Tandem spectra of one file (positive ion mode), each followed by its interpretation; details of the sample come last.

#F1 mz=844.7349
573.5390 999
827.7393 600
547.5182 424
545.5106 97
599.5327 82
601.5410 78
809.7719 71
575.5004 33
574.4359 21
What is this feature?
Composition C53H98NO6+; not identified further. A better scan would help confirm this. Retention time: 68.0 min.

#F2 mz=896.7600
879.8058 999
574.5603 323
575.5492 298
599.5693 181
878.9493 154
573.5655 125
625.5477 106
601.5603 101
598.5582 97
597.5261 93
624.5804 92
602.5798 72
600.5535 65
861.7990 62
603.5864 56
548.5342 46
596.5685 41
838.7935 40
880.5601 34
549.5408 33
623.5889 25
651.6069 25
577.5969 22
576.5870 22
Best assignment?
Ion formula probably C55H103NNaO6+. This ion alone may not settle the call. Some main peaks are unassigned, so the spectrum may be mixed. Retention time: 67.9 min.

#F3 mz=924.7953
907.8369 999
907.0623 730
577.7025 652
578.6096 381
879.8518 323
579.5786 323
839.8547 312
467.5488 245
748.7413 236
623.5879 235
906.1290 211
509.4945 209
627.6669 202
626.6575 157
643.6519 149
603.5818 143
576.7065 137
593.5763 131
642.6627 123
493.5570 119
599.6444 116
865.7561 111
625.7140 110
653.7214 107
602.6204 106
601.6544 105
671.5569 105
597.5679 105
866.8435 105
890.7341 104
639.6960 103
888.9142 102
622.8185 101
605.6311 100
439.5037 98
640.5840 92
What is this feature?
Ion formula probably C59H106NO6+. Retention time: 68.3 min.

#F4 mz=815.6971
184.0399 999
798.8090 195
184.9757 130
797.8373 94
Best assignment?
Probably SM 42:1;O2, C47H96N2O6P, as [M]+. Retention time: 68.0 min.

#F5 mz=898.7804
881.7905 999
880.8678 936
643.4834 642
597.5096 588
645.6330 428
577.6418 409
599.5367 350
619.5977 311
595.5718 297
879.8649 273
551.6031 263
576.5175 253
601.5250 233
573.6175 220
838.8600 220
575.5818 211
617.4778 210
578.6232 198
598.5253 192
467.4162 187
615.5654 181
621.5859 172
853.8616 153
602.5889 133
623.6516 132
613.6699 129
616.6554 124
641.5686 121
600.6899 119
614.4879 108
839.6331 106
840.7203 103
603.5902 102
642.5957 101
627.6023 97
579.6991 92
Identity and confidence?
Ion formula probably C57H104NO6+. Retention time: 68.1 min.

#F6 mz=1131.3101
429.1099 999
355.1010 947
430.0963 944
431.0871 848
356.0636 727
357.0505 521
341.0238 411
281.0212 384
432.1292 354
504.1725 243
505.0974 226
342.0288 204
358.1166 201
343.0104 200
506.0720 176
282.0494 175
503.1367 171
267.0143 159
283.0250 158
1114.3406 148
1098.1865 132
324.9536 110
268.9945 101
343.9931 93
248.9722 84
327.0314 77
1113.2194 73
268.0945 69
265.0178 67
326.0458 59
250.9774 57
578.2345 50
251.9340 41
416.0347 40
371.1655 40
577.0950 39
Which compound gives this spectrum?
Likely siloxane background ion. A better scan would help confirm this. Retention time: 68.2 min.

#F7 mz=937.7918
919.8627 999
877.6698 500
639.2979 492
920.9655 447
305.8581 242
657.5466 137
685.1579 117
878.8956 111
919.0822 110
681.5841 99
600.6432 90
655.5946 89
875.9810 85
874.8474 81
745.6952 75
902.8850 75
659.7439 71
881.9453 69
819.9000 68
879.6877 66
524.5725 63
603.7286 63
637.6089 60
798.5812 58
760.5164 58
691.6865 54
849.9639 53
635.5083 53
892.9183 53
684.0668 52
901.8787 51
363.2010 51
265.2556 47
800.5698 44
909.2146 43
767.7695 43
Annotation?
Ion formula probably C59H105N2O6+. This ion alone may not settle the call. Retention time: 68.4 min.

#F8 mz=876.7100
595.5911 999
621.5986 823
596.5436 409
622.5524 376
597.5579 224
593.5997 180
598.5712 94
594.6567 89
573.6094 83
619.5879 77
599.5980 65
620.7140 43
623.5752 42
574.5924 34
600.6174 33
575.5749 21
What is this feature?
Ion formula probably C55H96NaO6+. What was isolated is the M+1 isotope of that ion. Retention time: 68.3 min.

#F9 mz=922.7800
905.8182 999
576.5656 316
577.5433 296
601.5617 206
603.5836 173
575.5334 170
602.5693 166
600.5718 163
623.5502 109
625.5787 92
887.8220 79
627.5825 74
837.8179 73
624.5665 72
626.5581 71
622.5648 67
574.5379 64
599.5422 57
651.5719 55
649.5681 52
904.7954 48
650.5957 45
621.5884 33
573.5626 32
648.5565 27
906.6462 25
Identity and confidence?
Ion formula probably C59H104NO6+. Retention time: 68.3 min.

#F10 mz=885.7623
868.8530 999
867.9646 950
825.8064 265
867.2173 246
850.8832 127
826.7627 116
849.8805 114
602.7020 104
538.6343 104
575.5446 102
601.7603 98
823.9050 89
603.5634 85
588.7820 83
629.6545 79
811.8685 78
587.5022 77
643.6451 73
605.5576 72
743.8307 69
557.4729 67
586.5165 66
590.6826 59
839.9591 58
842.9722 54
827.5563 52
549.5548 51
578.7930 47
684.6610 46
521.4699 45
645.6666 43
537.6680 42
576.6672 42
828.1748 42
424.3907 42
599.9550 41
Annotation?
Composition C55H101N2O6+; not identified further. This ion alone may not settle the call. Some main peaks are unassigned, so the spectrum may be mixed. Retention time: 68.0 min.

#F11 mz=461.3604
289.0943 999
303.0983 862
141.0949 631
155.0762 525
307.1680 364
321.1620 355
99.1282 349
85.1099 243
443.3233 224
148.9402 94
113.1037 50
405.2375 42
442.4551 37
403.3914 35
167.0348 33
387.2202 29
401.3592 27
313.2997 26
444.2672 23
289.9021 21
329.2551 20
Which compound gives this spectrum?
Composition C29H49O4+; not identified further. A better scan would help confirm this. Some main peaks are unassigned, so the spectrum may be mixed. Retention time: 67.9 min.

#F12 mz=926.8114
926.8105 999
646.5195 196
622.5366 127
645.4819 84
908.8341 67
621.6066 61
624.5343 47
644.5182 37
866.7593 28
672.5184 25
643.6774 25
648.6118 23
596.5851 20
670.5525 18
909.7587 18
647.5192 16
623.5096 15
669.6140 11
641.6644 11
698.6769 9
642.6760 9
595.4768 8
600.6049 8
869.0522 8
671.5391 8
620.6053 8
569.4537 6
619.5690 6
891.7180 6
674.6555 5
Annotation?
Ion formula probably C59H108NO6+. Retention time: 68.1 min.

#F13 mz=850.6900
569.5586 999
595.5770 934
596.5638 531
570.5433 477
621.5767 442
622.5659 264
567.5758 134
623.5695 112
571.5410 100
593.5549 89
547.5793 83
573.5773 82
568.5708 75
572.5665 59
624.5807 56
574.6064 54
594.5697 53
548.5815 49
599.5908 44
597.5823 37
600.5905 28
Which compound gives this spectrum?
Ion formula probably C53H94NaO6+. What was isolated is the M+1 isotope of that ion. Retention time: 68.1 min.

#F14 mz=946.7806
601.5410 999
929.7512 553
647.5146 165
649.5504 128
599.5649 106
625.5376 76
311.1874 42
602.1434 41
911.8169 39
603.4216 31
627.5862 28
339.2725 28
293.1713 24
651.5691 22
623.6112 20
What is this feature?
Ion formula probably C61H104NO6+. Retention time: 68.5 min.
Peak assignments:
m/z 625.5376 C38H73O6+

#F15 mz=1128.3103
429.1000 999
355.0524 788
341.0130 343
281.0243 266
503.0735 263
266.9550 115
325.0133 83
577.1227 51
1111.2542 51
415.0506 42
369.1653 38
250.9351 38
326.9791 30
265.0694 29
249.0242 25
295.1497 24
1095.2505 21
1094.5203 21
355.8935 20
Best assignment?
Likely siloxane background ion. A better scan would help confirm this. Retention time: 68.2 min.

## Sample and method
Source: Mus musculus
Instrument: LTQ Orbitrap Velos
Study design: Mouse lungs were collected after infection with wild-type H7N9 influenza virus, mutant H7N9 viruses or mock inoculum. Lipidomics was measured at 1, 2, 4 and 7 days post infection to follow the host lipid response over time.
Sample: treatment: mock infection (PBS); method: lipidomics LC-MS/MS positive mode, LTQ Orbitrap Velos; time: 4 days; material: lung
Project: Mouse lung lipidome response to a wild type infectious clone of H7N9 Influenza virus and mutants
